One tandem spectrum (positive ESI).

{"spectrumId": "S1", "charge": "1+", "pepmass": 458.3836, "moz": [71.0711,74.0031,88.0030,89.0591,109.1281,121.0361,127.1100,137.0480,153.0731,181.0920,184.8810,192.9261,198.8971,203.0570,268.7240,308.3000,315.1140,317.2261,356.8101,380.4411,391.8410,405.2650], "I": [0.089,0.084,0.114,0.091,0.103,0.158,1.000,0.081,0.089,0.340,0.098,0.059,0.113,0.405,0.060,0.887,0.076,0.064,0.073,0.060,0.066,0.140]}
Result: Not annotated. tR 34.1 min.

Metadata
Sample origin: Homo sapiens
MS platform: Orbitrap Eclipse
Run details: method: MS/MS in quadrupole linear ion trap; material: plasma (NIST SRM 1950 reference material)
Title: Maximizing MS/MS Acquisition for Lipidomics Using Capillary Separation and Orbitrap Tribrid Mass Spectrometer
